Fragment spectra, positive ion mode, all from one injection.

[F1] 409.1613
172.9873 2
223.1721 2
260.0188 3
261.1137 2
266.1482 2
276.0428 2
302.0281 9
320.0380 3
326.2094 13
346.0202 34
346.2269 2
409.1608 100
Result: Composition C22H26NaO6+; not identified further. Another ion of the same compound would help confirm this. It comes off at 0.5 min.

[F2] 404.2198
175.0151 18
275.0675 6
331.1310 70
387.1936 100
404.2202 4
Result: Likely metal adduct ion. Confidence 0.57. It comes off at 0.8 min.

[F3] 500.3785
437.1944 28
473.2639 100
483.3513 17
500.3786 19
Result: Best ion formula, uncertain: C24H54NO9+. This scan alone may not settle the call. Some main peaks are unassigned, so the spectrum may be mixed. It comes off at 0.6 min.

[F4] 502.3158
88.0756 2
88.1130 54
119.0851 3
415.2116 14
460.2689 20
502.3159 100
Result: Losses from the precursor: C3H6 to 460.2689. Low-mass fragments fit 88.1130 C5H14N+. Tentative formulas, best first: C29H44NO6+ (score 0.42, explains 96%); C22H49NO9P+ (score 0.15, explains 96%). It comes off at 0.6 min.

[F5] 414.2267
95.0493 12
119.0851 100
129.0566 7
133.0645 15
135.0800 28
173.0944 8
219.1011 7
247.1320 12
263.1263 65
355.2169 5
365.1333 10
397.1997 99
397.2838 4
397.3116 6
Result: Losses from the precursor: NH3 to 397.1997. Tentative formulas, best first: C24H32NO5+ (score 0.82, explains 82%). The first would be C24H28O5 as [M+NH4]+. Assuming C24H32NO5+: fragment formulas: 397.1997 C24H29O5+, 263.1263 C15H19O4+, 247.1320 C15H19O3+, 219.1011 C13H15O3+, 173.0944 C12H13O+, 135.0800 C9H11O+, 133.0645 C9H9O+, 119.0851 C9H11+, 95.0493 C6H7O+. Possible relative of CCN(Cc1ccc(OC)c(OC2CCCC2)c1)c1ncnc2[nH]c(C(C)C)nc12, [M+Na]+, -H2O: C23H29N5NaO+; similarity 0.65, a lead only. It comes off at 1.0 min.

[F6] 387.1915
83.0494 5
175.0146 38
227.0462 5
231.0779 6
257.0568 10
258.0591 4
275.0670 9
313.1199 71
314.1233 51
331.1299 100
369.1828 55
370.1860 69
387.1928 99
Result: Best ion formula, uncertain: C19H32O6P+. Confidence 0.58. It comes off at 0.8 min.
Assigned peaks: m/z 83.0494 C5H7O+; m/z 175.0146 C6H8O4P+; m/z 227.0462 C10H12O4P+; m/z 231.0779 C10H16O4P+; m/z 257.0568 C11H14O5P+; m/z 275.0670 C11H16O6P+; m/z 313.1199 C15H22O5P+ (loss of C4H10O); m/z 331.1299 C15H24O6P+ (loss of C4H8); m/z 369.1828 C19H30O5P+ (loss of H2O); m/z 387.1928 C19H32O6P+ precursor
Structure candidates for C19H31O6P [M+H]+, most likely first: CC(C)(C)c1ccc(OP2(=O)OCC(CO)(CO)CO2)c(C(C)(C)C)c1 (in silico), p=14%; other, p=86%

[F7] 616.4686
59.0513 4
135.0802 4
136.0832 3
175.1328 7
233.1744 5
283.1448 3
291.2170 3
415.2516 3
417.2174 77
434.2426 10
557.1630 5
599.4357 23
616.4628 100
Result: Best ion formula, uncertain: C30H66NO11+. This scan alone may not settle the call. It comes off at 0.6 min.

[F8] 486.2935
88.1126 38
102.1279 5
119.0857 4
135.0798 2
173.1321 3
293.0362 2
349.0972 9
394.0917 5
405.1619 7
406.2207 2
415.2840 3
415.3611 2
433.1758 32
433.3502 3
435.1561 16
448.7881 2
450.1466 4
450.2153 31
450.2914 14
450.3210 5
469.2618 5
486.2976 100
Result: Low-mass fragments fit 173.1321 C13H17+, 119.0857 C9H11+, 102.1279 C6H16N+, 88.1126 C5H14N+. It comes off at 1.0 min.

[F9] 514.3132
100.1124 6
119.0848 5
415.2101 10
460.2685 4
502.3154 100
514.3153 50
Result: Low-mass fragments fit 100.1124 C6H14N+. Tentative formulas, best first: C23H49NO9P+ (score 0.25, explains 94%). It comes off at 0.6 min.

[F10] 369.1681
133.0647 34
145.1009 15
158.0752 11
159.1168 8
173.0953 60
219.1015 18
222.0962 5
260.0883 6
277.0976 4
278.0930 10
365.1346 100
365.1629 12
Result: Best ion formula, uncertain: C20H26NaO5+. This scan alone may not settle the call. Confidence 0.77. It comes off at 1.0 min.
Assigned peaks: m/z 133.0647 C9H9O+; m/z 145.1009 C11H13+; m/z 159.1168 C12H15+; m/z 173.0953 C12H13O+; m/z 219.1015 C13H15O3+

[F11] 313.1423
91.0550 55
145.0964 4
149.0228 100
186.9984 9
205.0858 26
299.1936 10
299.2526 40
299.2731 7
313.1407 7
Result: [M+H]+ of C19H20O4; probably Benzyl butyl phthalate, CCCCOC(=O)c1ccccc1C(=O)OCc1ccccc1 or a near isomer. Confidence 0.87. It comes off at 1.0 min.
Assigned peaks: m/z 91.0550 C7H7+; m/z 149.0228 C8H5O3+; m/z 205.0858 C12H13O3+; m/z 313.1407 C19H21O4+ precursor
Structure candidates for C19H20O4 [M+H]+, most likely first: Benzyl butyl phthalate, CCCCOC(=O)c1ccccc1C(=O)OCc1ccccc1, p=87%; other, p=13%

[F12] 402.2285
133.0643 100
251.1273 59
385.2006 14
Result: Best ion formula, uncertain: C23H32NO5+. Confidence 0.67. It comes off at 0.9 min.
Assigned peaks: m/z 133.0643 C9H9O+; m/z 251.1273 C14H19O4+; m/z 385.2006 C23H29O5+ (loss of NH3)

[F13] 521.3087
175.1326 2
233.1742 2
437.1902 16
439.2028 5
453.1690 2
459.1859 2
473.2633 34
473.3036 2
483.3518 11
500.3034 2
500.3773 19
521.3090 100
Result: Best ion formula, uncertain: C24H50KO9+. Another ion of the same compound would help confirm this. It comes off at 0.6 min.

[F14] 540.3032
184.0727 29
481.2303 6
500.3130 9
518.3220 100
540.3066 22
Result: Composition C26H48NNaO7P+; not identified further. Some main peaks are unassigned, so the spectrum may be mixed. It comes off at 1.1 min.

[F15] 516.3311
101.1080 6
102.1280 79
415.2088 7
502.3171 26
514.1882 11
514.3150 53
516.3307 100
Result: Low-mass fragments fit 102.1280 C6H16N+, 101.1080 C5H13N2+. It comes off at 0.6 min.

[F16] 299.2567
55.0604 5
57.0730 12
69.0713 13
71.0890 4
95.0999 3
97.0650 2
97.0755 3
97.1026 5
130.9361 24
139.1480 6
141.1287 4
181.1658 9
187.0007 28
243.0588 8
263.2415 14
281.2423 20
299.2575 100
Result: Composition C18H35O3+; not identified further. This scan alone may not settle the call. It comes off at 1.0 min.

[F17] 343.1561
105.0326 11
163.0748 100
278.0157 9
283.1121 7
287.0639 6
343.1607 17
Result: Best ion formula, uncertain: C20H23O5+. Class: Benzene and substituted derivatives. This scan alone may not settle the call. Confidence 0.72. It comes off at 0.9 min.
Assigned peaks: m/z 105.0326 C7H5O+; m/z 163.0748 C10H11O2+
Structure candidates for C20H22O5 [M+H]+, most likely first: Di(propylene glycol) dibenzoate, CC(COCC(C)OC(=O)c1ccccc1)OC(=O)c1ccccc1, p=17%; 3-(3-benzoyloxypropoxy)propyl benzoate, O=C(OCCCOCCCOC(=O)c1ccccc1)c1ccccc1, p=5%; 2-(2-benzoyloxypropoxy)propyl benzoate, CC(COC(=O)c1ccccc1)OCC(C)OC(=O)c1ccccc1, p=5%; 2-(1-benzoyloxypropan-2-yloxy)propyl benzoate, CC(COC(=O)c1ccccc1)OC(C)COC(=O)c1ccccc1, p=3%; other, p=70%

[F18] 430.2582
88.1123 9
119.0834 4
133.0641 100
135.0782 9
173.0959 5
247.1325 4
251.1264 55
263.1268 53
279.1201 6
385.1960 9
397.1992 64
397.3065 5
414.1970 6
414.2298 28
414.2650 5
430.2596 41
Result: Low-mass fragments fit 88.1123 C5H14N+. Tentative formulas, best first: C25H36NO5+ (score 0.32, explains 61%). It comes off at 1.0 min.

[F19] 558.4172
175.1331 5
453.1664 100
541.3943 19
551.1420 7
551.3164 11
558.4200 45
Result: Best ion formula, uncertain: C27H60NO10+. This scan alone may not settle the call. Some main peaks are unassigned, so the spectrum may be mixed. It comes off at 0.6 min.

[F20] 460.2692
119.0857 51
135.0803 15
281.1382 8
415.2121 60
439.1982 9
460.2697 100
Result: Best ion formula, uncertain: C26H38NO6+. Confidence 0.59. It comes off at 0.6 min.
Assigned peaks: m/z 119.0857 C9H11+; m/z 135.0803 C9H11O+; m/z 281.1382 C15H21O5+; m/z 415.2121 C24H31O6+ (loss of C2H7N); m/z 460.2697 C26H38NO6+ precursor

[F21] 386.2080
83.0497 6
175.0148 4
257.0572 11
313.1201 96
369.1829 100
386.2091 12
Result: Best ion formula, uncertain: C19H33NO5P+. Confidence 0.57. It comes off at 0.8 min.
Assigned peaks: m/z 83.0497 C5H7O+; m/z 175.0148 C6H8O4P+; m/z 257.0572 C11H14O5P+; m/z 313.1201 C15H22O5P+ (loss of C4H11N); m/z 369.1829 C19H30O5P+ (loss of NH3); m/z 386.2091 C19H33NO5P+ precursor

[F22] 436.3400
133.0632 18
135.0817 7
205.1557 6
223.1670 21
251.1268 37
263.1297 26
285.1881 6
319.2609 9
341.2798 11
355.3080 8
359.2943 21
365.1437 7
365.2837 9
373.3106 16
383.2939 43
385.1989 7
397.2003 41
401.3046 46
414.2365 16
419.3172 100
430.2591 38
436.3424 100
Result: Best ion formula, uncertain: C26H46NO4+. This scan alone may not settle the call. Confidence 0.76. It comes off at 1.0 min.
Assigned peaks: m/z 223.1670 C14H23O2+; m/z 251.1268 C14H19O4+; m/z 319.2609 C21H35O2+; m/z 359.2943 C24H39O2+ (loss of C2H7NO2); m/z 365.2837 C26H37O+ (loss of H9NO3); m/z 373.3106 C25H41O2+ (loss of CH5NO2); m/z 383.2939 C26H39O2+ (loss of 2 H2O + NH3); m/z 401.3046 C26H41O3+ (loss of H2O + NH3); m/z 419.3172 C26H43O4+ (loss of NH3); m/z 436.3424 C26H46NO4+ precursor

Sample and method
Sample origin: Mus musculus
Time: 10 months
Material: plasma
Treatment: maternal Western high-fat diet, no BPA
Data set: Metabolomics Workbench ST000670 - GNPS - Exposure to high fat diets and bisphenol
